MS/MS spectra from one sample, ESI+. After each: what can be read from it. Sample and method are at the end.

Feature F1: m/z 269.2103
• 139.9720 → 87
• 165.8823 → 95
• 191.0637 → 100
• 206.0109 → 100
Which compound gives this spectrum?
Tentative composition C16H29O3+. Some main peaks are unassigned, so the spectrum may be mixed. RT = 10.5 min CE 35.

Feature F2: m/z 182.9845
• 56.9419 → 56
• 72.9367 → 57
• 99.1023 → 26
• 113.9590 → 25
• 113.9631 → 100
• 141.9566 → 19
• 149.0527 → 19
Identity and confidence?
Reads as inorganic or metal-containing ion. (p = 0.65). RT = 12.0 min CE 35.

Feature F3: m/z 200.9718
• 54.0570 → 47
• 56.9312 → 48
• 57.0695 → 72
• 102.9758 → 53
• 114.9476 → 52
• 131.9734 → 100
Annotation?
Reads as inorganic or metal-containing ion. (p = 0.65). RT = 15.0 min CE 35.

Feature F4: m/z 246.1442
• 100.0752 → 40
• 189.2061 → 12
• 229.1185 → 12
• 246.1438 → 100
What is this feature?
Tentative composition C10H20N3O4+. (p = 0.83). RT = 10.1 min CE 35.
Fragment ions: 100.0752 = C5H10NO+; 246.1438 = C10H20N3O4+ precursor

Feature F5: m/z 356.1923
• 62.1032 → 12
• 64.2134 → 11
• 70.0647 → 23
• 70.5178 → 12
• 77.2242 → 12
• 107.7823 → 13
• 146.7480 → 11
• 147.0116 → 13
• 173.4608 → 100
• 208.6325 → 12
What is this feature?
Tentative composition C15H26N5O5+. A better scan would help confirm this. Some main peaks are unassigned, so the spectrum may be mixed. RT = 9.8 min CE 35.

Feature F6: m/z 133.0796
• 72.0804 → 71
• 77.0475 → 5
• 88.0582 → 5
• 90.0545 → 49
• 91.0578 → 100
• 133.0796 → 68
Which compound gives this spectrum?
Ion formula C4H10N3O2+; adduct and structure open. The selected precursor is its M+1 isotope peak. RT = 9.8 min CE 35.

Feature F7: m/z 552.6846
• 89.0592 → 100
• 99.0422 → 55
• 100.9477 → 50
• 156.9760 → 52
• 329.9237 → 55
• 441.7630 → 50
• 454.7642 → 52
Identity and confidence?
Reads as inorganic or metal-containing ion. (p = 0.65) The spectrum may be mixed. RT = 10.9 min CE 35.

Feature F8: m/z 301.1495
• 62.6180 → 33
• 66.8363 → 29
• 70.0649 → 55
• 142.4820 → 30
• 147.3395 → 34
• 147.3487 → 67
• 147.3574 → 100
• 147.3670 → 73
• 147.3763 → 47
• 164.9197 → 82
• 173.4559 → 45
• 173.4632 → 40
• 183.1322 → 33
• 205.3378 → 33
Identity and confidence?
Ion formula C12H21N4O5+; adduct and structure open. A better scan would help confirm this. Some main peaks are unassigned, so the spectrum may be mixed. The spectrum may be mixed. RT = 10.1 min CE 35.

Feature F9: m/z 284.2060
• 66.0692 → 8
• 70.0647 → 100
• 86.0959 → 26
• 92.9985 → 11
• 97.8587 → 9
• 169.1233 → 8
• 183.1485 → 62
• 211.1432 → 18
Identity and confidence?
No annotation. RT = 7.6 min CE 35.

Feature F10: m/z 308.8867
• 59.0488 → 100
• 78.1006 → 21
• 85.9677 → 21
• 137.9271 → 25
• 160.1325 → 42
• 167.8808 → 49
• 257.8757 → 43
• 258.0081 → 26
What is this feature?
Not annotated. The spectrum may be mixed. RT = 8.3 min CE 35.

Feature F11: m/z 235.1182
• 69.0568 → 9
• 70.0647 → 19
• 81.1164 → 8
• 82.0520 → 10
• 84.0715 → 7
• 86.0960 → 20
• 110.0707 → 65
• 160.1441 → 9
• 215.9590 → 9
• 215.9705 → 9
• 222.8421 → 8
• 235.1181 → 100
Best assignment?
Tentatively Cyclo(his-pro), O=C1C(Cc2cnc[nH]2)N=C(O)C2CCCN12 (C11H14N4O2, [M+H]+). (p = 0.66). RT = 7.8 min CE 35.
Structure candidates for C11H14N4O2 [M+H]+, most likely first: 66% Cyclo(his-pro), O=C1C(Cc2cnc[nH]2)N=C(O)C2CCCN12; 34% none of these
Fragment ions: 70.0647 = C4H8N+; 86.0960 = C5H12N+; 110.0707 = C5H8N3+; 235.1181 = C11H15N4O2+ precursor

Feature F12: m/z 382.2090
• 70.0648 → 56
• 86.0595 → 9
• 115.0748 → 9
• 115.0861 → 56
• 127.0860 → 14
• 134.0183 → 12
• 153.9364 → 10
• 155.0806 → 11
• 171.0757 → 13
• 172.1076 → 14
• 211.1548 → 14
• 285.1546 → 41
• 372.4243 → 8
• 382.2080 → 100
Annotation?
Ion C17H28N5O5+, likely [M+H]+ of C17H27N5O5; structure open. (p = 0.72). RT = 10.0 min CE 35.
Structure candidates for C17H27N5O5 [M+H]+, most likely first: 16% NC(=O)C1CCCN1C(=O)CNC(=O)C1CC(O)CN1C(=O)C1CCCN1 (in silico); 84% none of these
Fragment ions: 70.0648 = C4H8N+; 86.0595 = C4H8NO+; 115.0748 = C6H11O2+; 115.0861 = C5H11N2O+; 127.0860 = C6H11N2O+; 155.0806 = C7H11N2O2+; 171.0757 = C7H11N2O3+; 172.1076 = C7H14N3O2+; 211.1548 = C10H19N4O+; 285.1546 = C12H21N4O4+; 382.2080 = C17H28N5O5+ precursor

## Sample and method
Mass spectrometer: Obitrap ID-X Tribrid
Run type: pooled QC
Method: HILIC, positive ESI, metabolomics
Sample: material: Bone
Data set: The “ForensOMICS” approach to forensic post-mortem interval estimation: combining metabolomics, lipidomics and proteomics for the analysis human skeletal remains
